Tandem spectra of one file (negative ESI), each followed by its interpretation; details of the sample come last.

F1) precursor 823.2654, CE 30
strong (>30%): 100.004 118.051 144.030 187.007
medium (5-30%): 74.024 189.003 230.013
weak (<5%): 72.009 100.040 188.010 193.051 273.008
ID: Likely N6-Threonylcarbamoyladenosine, CC(O)C(NC(=O)Nc1ncnc2c1ncn2C1OC(CO)C(O)C1O)C(=O)O (C15H20N6O8, [2M-H]-). Another ion of the same compound would help confirm this. (p = 0.79).
Peaks:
- m/z 74.024 C2H4NO2- glycinate
- m/z 100.004 C3H2NO3-
- m/z 118.051 C4H8NO3-
- m/z 144.030 C5H6NO4-

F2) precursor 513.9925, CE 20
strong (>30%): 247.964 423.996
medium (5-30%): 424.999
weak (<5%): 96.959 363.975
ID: Reads as inorganic or metal-containing ion. (p = 0.80).

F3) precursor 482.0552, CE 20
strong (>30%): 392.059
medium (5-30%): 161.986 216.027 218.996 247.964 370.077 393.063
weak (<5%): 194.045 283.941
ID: Ranked ion formulas (unconfirmed): C15H22N3O9P2S- (88% of fragment height).

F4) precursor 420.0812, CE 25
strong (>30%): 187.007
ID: Unknown.

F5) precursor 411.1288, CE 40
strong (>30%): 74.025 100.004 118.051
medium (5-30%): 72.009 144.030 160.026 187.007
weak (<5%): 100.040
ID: Likely N6-Threonylcarbamoyladenosine, CC(O)C(NC(=O)Nc1ncnc2c1ncn2C1OC(CO)C(O)C1O)C(=O)O (C15H20N6O8, [M-H]-). Likely class: Purine nucleosides. (p = 0.86).
Peaks:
- m/z 72.009 C2H2NO2-
- m/z 74.025 C2H4NO2- glycinate
- m/z 100.004 C3H2NO3-
- m/z 118.051 C4H8NO3-
- m/z 144.030 C5H6NO4-
Candidates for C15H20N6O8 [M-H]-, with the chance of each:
- N6-Threonylcarbamoyladenosine, CC(O)C(NC(=O)Nc1ncnc2c1ncn2C1OC(CO)C(O)C1O)C(=O)O, p=0.86
- other, p=0.14

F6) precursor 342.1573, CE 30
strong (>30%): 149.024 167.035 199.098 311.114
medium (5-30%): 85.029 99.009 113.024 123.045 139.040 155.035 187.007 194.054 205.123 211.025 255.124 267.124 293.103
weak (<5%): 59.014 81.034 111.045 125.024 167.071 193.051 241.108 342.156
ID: Ion formula probably C16H24NO7-. (p = 0.56).
Peaks:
- m/z 85.029 C4H5O2-
- m/z 99.009 C4H3O3-
- m/z 111.045 C6H7O2-
- m/z 113.024 C5H5O3-
- m/z 123.045 C7H7O2-
- m/z 139.040 C7H7O3-
- m/z 149.024 C8H5O3-
- m/z 155.035 C7H7O4-
- m/z 167.035 C8H7O4-
- m/z 199.098 C10H15O4-
- m/z 205.123 C13H17O2-
- m/z 211.025 C9H7O6-
- m/z 241.108 C12H17O5-
- m/z 255.124 C13H19O5- loss of C3H5NO2
- m/z 267.124 C14H19O5- loss of C2H5NO2
- m/z 293.103 C15H17O6- loss of CH7NO
- m/z 311.114 C15H19O7- loss of CH5N
- m/z 342.156 C16H24NO7- precursor

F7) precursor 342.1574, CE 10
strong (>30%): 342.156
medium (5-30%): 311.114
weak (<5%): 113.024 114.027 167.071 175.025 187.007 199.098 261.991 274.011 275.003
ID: Mass differences fit CH5N to 311.114. Low-mass fragments fit 113.024 C5H5O3-. Commonly read as 113.024 (hexuronic acid or hexose fragment), though other structures fit.

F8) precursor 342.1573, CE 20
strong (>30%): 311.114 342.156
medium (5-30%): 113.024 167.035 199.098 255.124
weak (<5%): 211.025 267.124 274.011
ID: Ranked ion formulas (unconfirmed): C16H24NO7- (82% of fragment height). The first would be C16H25NO7 as [M-H]-. If C16H24NO7-: peaks explained: 311.114 C15H19O7-, 267.124 C14H19O5-, 255.124 C13H19O5-, 199.098 C10H15O4-, 167.035 C8H7O4-, 113.024 C5H5O3-. Mass differences fit CH5N to 311.114.

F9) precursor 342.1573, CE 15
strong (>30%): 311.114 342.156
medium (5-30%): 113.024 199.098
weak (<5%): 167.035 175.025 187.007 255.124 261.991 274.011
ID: Ranked ion formulas (unconfirmed): C16H24NO7- (72% of fragment height). The first would be C16H25NO7 as [M-H]-. If C16H24NO7-: fragment formulas: 311.114 C15H19O7-, 255.124 C13H19O5-, 199.098 C10H15O4-, 175.025 C6H7O6-, 167.035 C8H7O4-, 113.024 C5H5O3-. Mass differences fit CH5N to 311.114.

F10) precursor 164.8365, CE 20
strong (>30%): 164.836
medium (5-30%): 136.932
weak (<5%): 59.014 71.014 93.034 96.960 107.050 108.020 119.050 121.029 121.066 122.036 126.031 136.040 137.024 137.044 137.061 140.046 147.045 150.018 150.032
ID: Not annotated.

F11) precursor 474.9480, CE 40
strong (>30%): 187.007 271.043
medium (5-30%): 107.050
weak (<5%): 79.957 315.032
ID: Ion formula probably C16H11O11S3-.

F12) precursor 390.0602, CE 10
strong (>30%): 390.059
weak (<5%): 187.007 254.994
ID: Ion C17H16N3O4S2-, likely [M-H]- of C17H17N3O4S2; structure open. A better scan would help confirm this. (p = 0.92).
Peaks:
- m/z 187.007 C7H7O4S-
- m/z 390.059 C17H16N3O4S2- precursor
Candidates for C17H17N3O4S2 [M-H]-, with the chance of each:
- O=S(=O)(O)Oc1ccc2c(c1)Sc1ccccc1C(N1CCNCC1)=N2 (in silico), p=0.20
- other, p=0.80

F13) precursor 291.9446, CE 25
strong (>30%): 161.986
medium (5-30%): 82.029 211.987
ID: Reads as inorganic or metal-containing ion. (p = 0.80).

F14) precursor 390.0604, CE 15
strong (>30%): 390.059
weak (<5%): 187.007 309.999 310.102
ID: Ion C17H16N3O4S2-, likely [M-H]- of C17H17N3O4S2; structure open. A better scan would help confirm this. (p = 0.92).
Peaks:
- m/z 187.007 C7H7O4S-
- m/z 310.102 C17H16N3OS- loss of SO3
- m/z 390.059 C17H16N3O4S2- precursor
Candidates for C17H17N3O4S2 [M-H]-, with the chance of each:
- O=S(=O)(O)Oc1ccc2c(c1)Sc1ccccc1C(N1CCNCC1)=N2 (in silico), p=0.20
- other, p=0.80

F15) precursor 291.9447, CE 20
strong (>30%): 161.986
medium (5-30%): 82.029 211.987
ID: Reads as inorganic or metal-containing ion. (p = 0.80).

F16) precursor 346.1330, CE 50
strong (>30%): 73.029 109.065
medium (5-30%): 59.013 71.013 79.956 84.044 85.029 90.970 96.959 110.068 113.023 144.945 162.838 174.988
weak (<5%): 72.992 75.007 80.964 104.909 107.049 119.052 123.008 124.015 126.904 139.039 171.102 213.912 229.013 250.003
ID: Ranked ion formulas (unconfirmed): C15H24NO6S- (69% of fragment height). Low-mass fragments fit 73.029 C3H5O2-, 71.013 C3H3O2-, 59.013 C2H3O2-.

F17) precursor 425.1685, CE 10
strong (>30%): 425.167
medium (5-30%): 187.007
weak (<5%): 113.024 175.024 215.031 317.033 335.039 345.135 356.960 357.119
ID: Ranked ion formulas (unconfirmed): C18H25N4O8- (76% of fragment height). Low-mass fragments fit 113.024 C5H5O3-.

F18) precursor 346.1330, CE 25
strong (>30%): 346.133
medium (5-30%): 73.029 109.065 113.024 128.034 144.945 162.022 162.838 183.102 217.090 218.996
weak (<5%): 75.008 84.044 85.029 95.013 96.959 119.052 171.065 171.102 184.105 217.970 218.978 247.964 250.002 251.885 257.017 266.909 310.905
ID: Ranked ion formulas (unconfirmed): C15H24NO6S- (71% of fragment height). The first would be C15H25NO6S as [M-H]-. If C15H24NO6S-: peaks explained: 218.996 C7H7O6S-, 217.090 C10H17O3S-, 183.102 C10H15O3-, 171.102 C9H15O3-, 171.065 C8H11O4-, 162.022 C5H8NO3S-, 128.034 C5H6NO3-, 119.052 C5H11OS-, 113.024 C5H5O3-, 109.065 C7H9O-, 96.959 HO4S-, 95.013 C5H3O2-, 85.029 C4H5O2-, 84.044 C4H6NO-, 75.008 C2H3O3-, 73.029 C3H5O2-. Mass differences fit C5H7NO3 to 217.090.

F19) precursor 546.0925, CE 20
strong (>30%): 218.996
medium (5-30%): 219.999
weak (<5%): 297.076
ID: Ranked ion formulas (unconfirmed): C21H24NO14S- (100% of fragment height); C16H26N3O14P2- (100% of fragment height). The first would be C21H25NO14S as [M-H]-.

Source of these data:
Species named by the depositors: Homo sapiens
Dataset: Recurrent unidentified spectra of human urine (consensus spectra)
